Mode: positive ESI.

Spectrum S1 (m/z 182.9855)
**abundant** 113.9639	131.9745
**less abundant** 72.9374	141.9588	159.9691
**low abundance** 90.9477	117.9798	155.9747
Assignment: Reads as inorganic or metal-containing ion. Estimated probability 0.80. Retention time: 0.1 min.

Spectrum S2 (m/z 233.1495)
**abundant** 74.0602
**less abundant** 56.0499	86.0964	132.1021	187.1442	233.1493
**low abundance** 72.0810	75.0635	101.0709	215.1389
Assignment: Likely formula C10H20N2O4 ([M+H]+, ion C10H21N2O4+). Likely class: Carboxylic acids and derivatives. Estimated probability 0.99. Retention time: 0.6 min.
Annotated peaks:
- m/z 56.0499 C3H6N+
- m/z 72.0810 C4H10N+
- m/z 74.0602 C3H8NO+
- m/z 86.0964 C5H12N+
- m/z 101.0709 C4H9N2O+
- m/z 132.1021 C6H14NO2+
- m/z 187.1442 C9H19N2O2+
- m/z 215.1389 C10H19N2O3+
- m/z 233.1493 precursor
Ranked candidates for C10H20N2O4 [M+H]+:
- Threonylleucine, CC(C)CC(NC(=O)C(N)C(C)O)C(=O)O 0.30
- Thr-Ile, CCC(C)C(NC(=O)C(N)C(C)O)C(=O)O 0.10
- none of these 0.60

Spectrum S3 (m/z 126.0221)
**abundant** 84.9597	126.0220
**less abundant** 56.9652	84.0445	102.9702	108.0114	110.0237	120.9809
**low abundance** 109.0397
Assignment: Best structure, with high confidence: Taurine, NCCS(=O)(=O)O (C2H7NO3S, [M+H]+). Much of the strong signal is not assigned to this ion. Retention time: 0.6 min.

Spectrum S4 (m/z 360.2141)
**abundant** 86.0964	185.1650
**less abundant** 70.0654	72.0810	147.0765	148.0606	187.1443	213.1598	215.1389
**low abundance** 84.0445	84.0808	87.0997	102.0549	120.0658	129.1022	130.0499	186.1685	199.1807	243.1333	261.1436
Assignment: [M+H]+ of C16H29N3O6; a weak lead is Leu-Val-Glu, CC(C)CC(N)C(=O)NC(C(=O)NC(CCC(=O)O)C(=O)O)C(C)C or something close to it. Likely class: Polypeptides. Estimated probability 0.50. Retention time: 0.7 min.
Annotated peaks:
- m/z 70.0654 C4H8N+
- m/z 72.0810 C4H10N+
- m/z 84.0445 C4H6NO+
- m/z 84.0808 C5H10N+
- m/z 86.0964 C5H12N+
- m/z 102.0549 C4H8NO2+
- m/z 120.0658 C4H10NO3+
- m/z 129.1022 C6H13N2O+
- m/z 130.0499 C5H8NO3+
- m/z 147.0765 C5H11N2O3+
- m/z 148.0606 C5H10NO4+
- m/z 185.1650 C10H21N2O+
- m/z 187.1443 C9H19N2O2+
- m/z 199.1807 C11H23N2O+
- m/z 213.1598 C11H21N2O2+
- m/z 215.1389 C10H19N2O3+
- m/z 243.1333 C11H19N2O4+
- m/z 261.1436 C11H21N2O5+
Ranked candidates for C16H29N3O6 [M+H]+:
- Leu-Val-Glu, CC(C)CC(N)C(=O)NC(C(=O)NC(CCC(=O)O)C(=O)O)C(C)C 0.08
- Val-Leu-Glu, CC(C)CC(NC(=O)C(N)C(C)C)C(=O)NC(CCC(=O)O)C(=O)O 0.06
- none of these 0.86

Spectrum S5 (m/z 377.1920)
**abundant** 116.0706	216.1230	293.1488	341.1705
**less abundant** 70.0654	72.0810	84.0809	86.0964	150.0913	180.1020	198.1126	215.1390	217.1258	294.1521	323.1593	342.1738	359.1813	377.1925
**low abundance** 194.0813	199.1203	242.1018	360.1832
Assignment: Likely formula C16H28N2O8 ([M+H]+, ion C16H29N2O8+). Likely class: Carboxylic acids and derivatives. Estimated probability 0.89. Retention time: 0.7 min.
Annotated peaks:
- m/z 70.0654 C4H8N+
- m/z 72.0810 C4H10N+
- m/z 84.0809 C5H10N+
- m/z 86.0964 C5H12N+
- m/z 116.0706 C5H10NO2+
- m/z 150.0913 C9H12NO+
- m/z 180.1020 C10H14NO2+
- m/z 194.0813 C10H12NO3+
- m/z 198.1126 C10H16NO3+
- m/z 215.1390 C10H19N2O3+
- m/z 216.1230 C10H18NO4+
- m/z 242.1018 C11H16NO5+
- m/z 293.1488 C15H21N2O4+
- m/z 323.1593 C16H23N2O5+
- m/z 341.1705 C16H25N2O6+
- m/z 359.1813 C16H27N2O7+
- m/z 377.1925 precursor
Ranked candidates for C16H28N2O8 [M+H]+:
- CC(C)C(NCC(=O)C(O)C(O)C(O)CO)C(=O)N1CCCC1C(=O)O (in silico) 0.09
- CC(C)C(NCC1(O)OC(CO)C(O)C1O)C(=O)N1CCCC1C(=O)O (in silico) 0.05
- none of these 0.86

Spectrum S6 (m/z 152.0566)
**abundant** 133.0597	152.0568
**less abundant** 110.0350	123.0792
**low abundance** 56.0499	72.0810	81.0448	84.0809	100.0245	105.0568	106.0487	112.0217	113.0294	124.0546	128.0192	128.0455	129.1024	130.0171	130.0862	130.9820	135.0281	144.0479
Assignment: Ion formula C5H6N5O+; adduct and structure open. Retention time: 0.8 min.

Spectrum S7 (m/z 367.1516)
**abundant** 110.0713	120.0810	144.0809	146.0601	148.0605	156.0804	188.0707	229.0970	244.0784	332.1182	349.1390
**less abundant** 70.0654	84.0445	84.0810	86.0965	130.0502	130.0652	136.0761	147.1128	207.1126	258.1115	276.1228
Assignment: Likely formula C17H22N2O7 ([M+H]+, ion C17H23N2O7+). A better scan would help confirm this. Estimated probability 0.85. Retention time: 0.8 min.
Annotated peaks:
- m/z 70.0654 C4H8N+
- m/z 84.0445 C4H6NO+
- m/z 84.0810 C5H10N+
- m/z 86.0965 C5H12N+
- m/z 120.0810 C8H10N+
- m/z 130.0502 C5H8NO3+
- m/z 130.0652 C9H8N+
- m/z 136.0761 C8H10NO+
- m/z 144.0809 C10H10N+
- m/z 146.0601 C9H8NO+
- m/z 147.1128 C6H15N2O2+
- m/z 148.0605 C5H10NO4+
- m/z 156.0804 C11H10N+
- m/z 188.0707 C11H10NO2+
- m/z 207.1126 C11H15N2O2+
- m/z 229.0970 C13H13N2O2+
- m/z 258.1115 C15H16NO3+
- m/z 276.1228 C15H18NO4+
- m/z 349.1390 C17H21N2O6+

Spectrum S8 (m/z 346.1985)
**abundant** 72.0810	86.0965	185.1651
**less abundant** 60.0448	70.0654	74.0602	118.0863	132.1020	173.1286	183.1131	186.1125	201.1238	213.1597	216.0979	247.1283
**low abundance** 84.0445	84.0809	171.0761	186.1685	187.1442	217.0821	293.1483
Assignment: Likely formula C15H27N3O6 ([M+H]+, ion C15H28N3O6+). Likely class: Polypeptides. Estimated probability 0.97. Retention time: 0.8 min.
Annotated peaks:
- m/z 60.0448 C2H6NO+
- m/z 70.0654 C4H8N+
- m/z 72.0810 C4H10N+
- m/z 74.0602 C3H8NO+
- m/z 84.0445 C4H6NO+
- m/z 84.0809 C5H10N+
- m/z 86.0965 C5H12N+
- m/z 118.0863 C5H12NO2+
- m/z 132.1020 C6H14NO2+
- m/z 171.0761 C7H11N2O3+
- m/z 173.1286 C8H17N2O2+
- m/z 183.1131 C9H15N2O2+
- m/z 185.1651 C10H21N2O+
- m/z 186.1125 C9H16NO3+
- m/z 187.1442 C9H19N2O2+
- m/z 201.1238 C9H17N2O3+
- m/z 213.1597 C11H21N2O2+
- m/z 216.0979 C8H14N3O4+
- m/z 217.0821 C8H13N2O5+
- m/z 247.1283 C10H19N2O5+
- m/z 293.1483 C15H21N2O4+
Ranked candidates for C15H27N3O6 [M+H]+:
- Val-Leu-Asp, CC(C)CC(NC(=O)C(N)C(C)C)C(=O)NC(CC(=O)O)C(=O)O 0.11
- Val-Ile-Asp, CCC(C)C(NC(=O)C(N)C(C)C)C(=O)NC(CC(=O)O)C(=O)O 0.05
- Leu-Val-Asp, CC(C)CC(N)C(=O)NC(C(=O)NC(CC(=O)O)C(=O)O)C(C)C 0.03
- none of these 0.81

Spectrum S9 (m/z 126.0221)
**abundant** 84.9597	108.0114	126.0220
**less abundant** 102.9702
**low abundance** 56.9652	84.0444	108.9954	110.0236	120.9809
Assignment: [M+H]+ of C2H7NO3S, probably Taurine, NCCS(=O)(=O)O. Likely class: Organic sulfonic acids and derivatives. Estimated probability 0.89. Retention time: 0.8 min.
Annotated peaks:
- m/z 108.0114 C2H6NO2S+
- m/z 108.9954 C2H5O3S+
- m/z 126.0220 precursor
Ranked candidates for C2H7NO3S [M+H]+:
- Taurine, NCCS(=O)(=O)O 0.89
- none of these 0.11

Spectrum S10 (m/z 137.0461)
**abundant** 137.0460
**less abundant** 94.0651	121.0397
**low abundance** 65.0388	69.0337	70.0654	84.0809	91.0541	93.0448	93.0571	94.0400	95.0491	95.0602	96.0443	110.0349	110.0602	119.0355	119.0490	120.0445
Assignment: Likely formula C5H4N4O ([M+H]+, ion C5H5N4O+). Retention time: 0.8 min.

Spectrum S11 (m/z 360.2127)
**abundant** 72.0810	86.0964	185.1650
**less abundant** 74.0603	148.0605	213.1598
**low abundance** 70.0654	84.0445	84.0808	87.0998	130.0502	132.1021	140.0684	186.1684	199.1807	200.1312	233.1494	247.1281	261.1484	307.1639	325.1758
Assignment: [M+H]+ of C16H29N3O6; a weak lead is Leu-Val-Glu, CC(C)CC(N)C(=O)NC(C(=O)NC(CCC(=O)O)C(=O)O)C(C)C or something close to it. Likely class: Polypeptides. Estimated probability 0.51. Retention time: 0.9 min.
Annotated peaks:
- m/z 70.0654 C4H8N+
- m/z 72.0810 C4H10N+
- m/z 74.0603 C3H8NO+
- m/z 84.0445 C4H6NO+
- m/z 84.0808 C5H10N+
- m/z 86.0964 C5H12N+
- m/z 130.0502 C5H8NO3+
- m/z 132.1021 C6H14NO2+
- m/z 148.0605 C5H10NO4+
- m/z 185.1650 C10H21N2O+
- m/z 199.1807 C11H23N2O+
- m/z 213.1598 C11H21N2O2+
- m/z 233.1494 C10H21N2O4+
- m/z 247.1281 C10H19N2O5+
- m/z 307.1639 C16H23N2O4+
- m/z 325.1758 C16H25N2O5+
Ranked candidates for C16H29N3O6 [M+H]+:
- Leu-Val-Glu, CC(C)CC(N)C(=O)NC(C(=O)NC(CCC(=O)O)C(=O)O)C(C)C 0.08
- Val-Leu-Glu, CC(C)CC(NC(=O)C(N)C(C)C)C(=O)NC(CCC(=O)O)C(=O)O 0.06
- none of these 0.86

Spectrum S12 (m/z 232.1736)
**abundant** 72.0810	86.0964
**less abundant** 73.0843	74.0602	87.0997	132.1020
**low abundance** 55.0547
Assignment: Likely formula C11H22N2O3 ([M+H]+, ion C11H23N2O3+). Likely class: Carboxylic acids and derivatives. The selected precursor is its M+1 isotope peak. Estimated probability 0.93. Retention time: 0.9 min.

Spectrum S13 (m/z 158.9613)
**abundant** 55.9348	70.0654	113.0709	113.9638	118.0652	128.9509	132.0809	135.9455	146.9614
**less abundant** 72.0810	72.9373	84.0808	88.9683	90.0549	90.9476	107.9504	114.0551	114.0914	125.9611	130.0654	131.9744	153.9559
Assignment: Probably not a sample metabolite as such: iron adduct ion, FeC3H5NO3+. Estimated probability 0.97. Retention time: 0.9 min.

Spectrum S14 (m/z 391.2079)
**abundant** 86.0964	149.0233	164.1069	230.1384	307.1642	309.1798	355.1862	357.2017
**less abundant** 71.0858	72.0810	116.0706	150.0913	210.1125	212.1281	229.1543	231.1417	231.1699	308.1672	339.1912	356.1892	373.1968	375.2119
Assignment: Likely formula C17H30N2O8 ([M+H]+, ion C17H31N2O8+). Likely class: Carboxylic acids and derivatives. Estimated probability 0.87. Retention time: 1.0 min.
Annotated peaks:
- m/z 71.0858 C5H11+
- m/z 72.0810 C4H10N+
- m/z 86.0964 C5H12N+
- m/z 116.0706 C5H10NO2+
- m/z 149.0233 C8H5O3+
- m/z 150.0913 C9H12NO+
- m/z 164.1069 C10H14NO+
- m/z 210.1125 C11H16NO3+
- m/z 212.1281 C11H18NO3+
- m/z 229.1543 C11H21N2O3+
- m/z 230.1384 C11H20NO4+
- m/z 231.1699 C11H23N2O3+
- m/z 307.1642 C16H23N2O4+
- m/z 309.1798 C16H25N2O4+
- m/z 355.1862 C17H27N2O6+
- m/z 373.1968 C17H29N2O7+
Ranked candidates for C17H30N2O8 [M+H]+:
- CC(C)CC(NCC(=O)C(O)C(O)C(O)CO)C(=O)N1CCCC1C(=O)O (in silico) 0.17
- CCC(C)C(NCC(=O)C(O)C(O)C(O)CO)C(=O)N1CCCC1C(=O)O (in silico) 0.03
- none of these 0.80

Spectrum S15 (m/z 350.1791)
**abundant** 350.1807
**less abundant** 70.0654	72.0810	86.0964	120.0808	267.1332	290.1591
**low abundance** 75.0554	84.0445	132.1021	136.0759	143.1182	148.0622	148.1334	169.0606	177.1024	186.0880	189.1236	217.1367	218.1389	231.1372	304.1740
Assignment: Tentative composition C15H28NO8+. A better scan would help confirm this. Estimated probability 0.65. Retention time: 1.0 min.
Annotated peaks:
- m/z 70.0654 C4H8N+
- m/z 72.0810 C4H10N+
- m/z 84.0445 C4H6NO+
- m/z 86.0964 C5H12N+
- m/z 120.0808 C8H10N+
- m/z 132.1021 C6H14NO2+
- m/z 136.0759 C8H10NO+
- m/z 148.1334 C7H18NO2+
- m/z 218.1389 C10H20NO4+
- m/z 290.1591 C13H24NO6+
- m/z 304.1740 C14H26NO6+
- m/z 350.1807 precursor

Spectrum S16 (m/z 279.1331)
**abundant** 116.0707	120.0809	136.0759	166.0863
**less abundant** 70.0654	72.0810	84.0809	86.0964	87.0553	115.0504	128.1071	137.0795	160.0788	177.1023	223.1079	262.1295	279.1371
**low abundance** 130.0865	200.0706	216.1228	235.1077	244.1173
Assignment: [M+H]+ of C14H18N2O4; probably tyrosyl-proline, NC(Cc1ccc(O)cc1)C(=O)N1CCCC1C(=O)O or a near isomer. Likely class: Carboxylic acids and derivatives. Estimated probability 0.87. Retention time: 1.1 min.
Annotated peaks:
- m/z 70.0654 C4H8N+
- m/z 72.0810 C4H10N+
- m/z 84.0809 C5H10N+
- m/z 86.0964 C5H12N+
- m/z 87.0553 C3H7N2O+
- m/z 115.0504 C4H7N2O2+
- m/z 116.0707 C5H10NO2+
- m/z 120.0809 C8H10N+
- m/z 128.1071 C7H14NO+
- m/z 130.0865 C6H12NO2+
- m/z 136.0759 C8H10NO+
- m/z 166.0863 C9H12NO2+
- m/z 177.1023 C10H13N2O+
- m/z 200.0706 C12H10NO2+
- m/z 223.1079 C11H15N2O3+
- m/z 235.1077 C12H15N2O3+
- m/z 262.1295 C14H18N2O3+•
- m/z 279.1371 precursor
Ranked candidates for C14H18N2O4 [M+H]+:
- tyrosyl-proline, NC(Cc1ccc(O)cc1)C(=O)N1CCCC1C(=O)O 0.87
- none of these 0.13

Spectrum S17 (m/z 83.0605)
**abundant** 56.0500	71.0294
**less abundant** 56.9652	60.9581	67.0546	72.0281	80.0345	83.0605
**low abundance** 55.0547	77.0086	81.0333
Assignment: Tentative composition C4H7N2+. This spectrum alone may not be enough to confirm it. Much of the strong signal is not assigned to this ion. Retention time: 1.1 min.

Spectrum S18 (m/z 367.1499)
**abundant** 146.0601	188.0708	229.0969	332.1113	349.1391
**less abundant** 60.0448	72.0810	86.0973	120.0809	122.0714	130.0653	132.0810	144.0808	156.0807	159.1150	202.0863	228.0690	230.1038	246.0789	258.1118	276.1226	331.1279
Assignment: [M+H]+ of C17H22N2O7; probably 1-beta-D-Glucopyranosyl-L-tryptophan, NC(Cc1cn(C2OC(CO)C(O)C(O)C2O)c2ccccc12)C(=O)O or a near isomer. Estimated probability 0.82. Retention time: 1.1 min.
Annotated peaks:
- m/z 60.0448 C2H6NO+
- m/z 72.0810 C4H10N+
- m/z 86.0973 C5H12N+
- m/z 120.0809 C8H10N+
- m/z 130.0653 C9H8N+
- m/z 132.0810 C9H10N+
- m/z 144.0808 C10H10N+
- m/z 146.0601 C9H8NO+
- m/z 156.0807 C11H10N+
- m/z 188.0708 C11H10NO2+
- m/z 202.0863 C12H12NO2+
- m/z 229.0969 C13H13N2O2+
- m/z 230.1038 C10H16NO5+
- m/z 246.0789 C16H10N2O+•
- m/z 258.1118 C15H16NO3+
- m/z 276.1226 C15H18NO4+
- m/z 331.1279 C17H19N2O5+
- m/z 332.1113 C17H18NO6+
- m/z 349.1391 C17H21N2O6+
Ranked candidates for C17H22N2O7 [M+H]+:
- Tryptophan 2-C-mannoside, NC(Cc1c(C2OC(CO)C(O)C(O)C2O)[nH]c2ccccc12)C(=O)O 0.30
- 1-beta-D-Glucopyranosyl-L-tryptophan, NC(Cc1cn(C2OC(CO)C(O)C(O)C2O)c2ccccc12)C(=O)O 0.22
- O=C(O)C1Cc2c([nH]c3ccccc23)C(C(O)C(O)C(O)C(O)CO)N1 0.03
- none of these 0.45

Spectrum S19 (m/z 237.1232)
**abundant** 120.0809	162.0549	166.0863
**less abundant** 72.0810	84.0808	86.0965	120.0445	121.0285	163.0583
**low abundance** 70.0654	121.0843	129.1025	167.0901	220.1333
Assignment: Tentatively 4-acetamido-N-(3-hydroxypropyl)benzamide, CC(=O)Nc1ccc(C(=O)NCCCO)cc1 (C12H16N2O3, [M+H]+). Estimated probability 0.56. Retention time: 1.1 min.
Annotated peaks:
- m/z 70.0654 C4H8N+
- m/z 72.0810 C4H10N+
- m/z 84.0808 C5H10N+
- m/z 86.0965 C5H12N+
- m/z 120.0445 C7H6NO+
- m/z 120.0809 C8H10N+
- m/z 121.0285 C7H5O2+
- m/z 129.1025 C6H13N2O+
- m/z 162.0549 C9H8NO2+
- m/z 166.0863 C9H12NO2+
Ranked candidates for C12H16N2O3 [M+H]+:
- 4-acetamido-N-(3-hydroxypropyl)benzamide, CC(=O)Nc1ccc(C(=O)NCCCO)cc1 0.56
- 4-acetamido-N-(2-methoxyethyl)benzamide, COCCNC(=O)c1ccc(NC(C)=O)cc1 0.05
- none of these 0.39

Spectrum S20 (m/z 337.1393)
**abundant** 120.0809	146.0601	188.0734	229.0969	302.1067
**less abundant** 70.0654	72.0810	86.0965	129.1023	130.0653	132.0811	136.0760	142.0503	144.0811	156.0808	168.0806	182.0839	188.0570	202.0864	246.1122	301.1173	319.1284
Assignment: Likely formula C16H20N2O6 ([M+H]+, ion C16H21N2O6+). A better scan would help confirm this. Estimated probability 0.92. Retention time: 1.2 min.
Annotated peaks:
- m/z 70.0654 C4H8N+
- m/z 72.0810 C4H10N+
- m/z 86.0965 C5H12N+
- m/z 120.0809 C8H10N+
- m/z 129.1023 C6H13N2O+
- m/z 130.0653 C9H8N+
- m/z 132.0811 C9H10N+
- m/z 136.0760 C8H10NO+
- m/z 142.0503 C6H8NO3+
- m/z 144.0811 C10H10N+
- m/z 146.0601 C9H8NO+
- m/z 156.0808 C11H10N+
- m/z 168.0806 C12H10N+
- m/z 182.0839 C12H10N2+•
- m/z 188.0570 C10H8N2O2+•
- m/z 202.0864 C12H12NO2+
- m/z 229.0969 C13H13N2O2+
- m/z 246.1122 C14H16NO3+
- m/z 301.1173 C16H17N2O4+
- m/z 319.1284 C16H19N2O5+
Ranked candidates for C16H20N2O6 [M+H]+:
- NC(Cc1cn(C2OCC(O)C(O)C2O)c2ccccc12)C(=O)O 0.08
- NC(Cc1c(C2OCC(O)C(O)C2O)[nH]c2ccccc12)C(=O)O 0.07
- NC(Cc1cn(C2OC(CO)C(O)C2O)c2ccccc12)C(=O)O (in silico) 0.05
- O=C(O)C1Cc2c([nH]c3ccccc23)C(C(O)C(O)C(O)CO)N1 0.05
- none of these 0.75

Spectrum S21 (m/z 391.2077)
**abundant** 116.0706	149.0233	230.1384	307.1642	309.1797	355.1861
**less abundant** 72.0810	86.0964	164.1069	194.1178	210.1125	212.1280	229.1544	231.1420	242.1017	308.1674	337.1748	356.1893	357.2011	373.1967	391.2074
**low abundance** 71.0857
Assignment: Likely formula C17H30N2O8 ([M+H]+, ion C17H31N2O8+). Likely class: Carboxylic acids and derivatives. A better scan would help confirm this. Estimated probability 0.86. Retention time: 1.2 min.
Annotated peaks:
- m/z 71.0857 C5H11+
- m/z 72.0810 C4H10N+
- m/z 86.0964 C5H12N+
- m/z 116.0706 C5H10NO2+
- m/z 149.0233 C8H5O3+
- m/z 164.1069 C10H14NO+
- m/z 194.1178 C11H16NO2+
- m/z 210.1125 C11H16NO3+
- m/z 212.1280 C11H18NO3+
- m/z 229.1544 C11H21N2O3+
- m/z 230.1384 C11H20NO4+
- m/z 242.1017 C11H16NO5+
- m/z 307.1642 C16H23N2O4+
- m/z 309.1797 C16H25N2O4+
- m/z 337.1748 C17H25N2O5+
- m/z 355.1861 C17H27N2O6+
- m/z 373.1967 C17H29N2O7+
- m/z 391.2074 precursor

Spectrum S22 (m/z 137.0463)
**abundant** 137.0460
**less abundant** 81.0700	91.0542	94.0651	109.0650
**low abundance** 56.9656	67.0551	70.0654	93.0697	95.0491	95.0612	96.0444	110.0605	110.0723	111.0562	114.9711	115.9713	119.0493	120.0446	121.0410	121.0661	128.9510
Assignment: Likely formula C5H4N4O ([M+H]+, ion C5H5N4O+). Retention time: 1.2 min.

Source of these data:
Species: Mus musculus
MS platform: Q-Exactive
Preparation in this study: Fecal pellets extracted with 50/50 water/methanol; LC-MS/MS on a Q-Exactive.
Run details: extract: 50/50 water/methanol; time: collection 9; treatment: intermittent hypoxia (IHH); material: feces; dose: 4 weeks; genotype: LDLR knockout; medium: high-fat diet; setting: In chamber; latitude and longitude as deposited: 32.84 N, 117.26 W; cage: 10
Dataset: Mouse Fecal Metabolites
Accession: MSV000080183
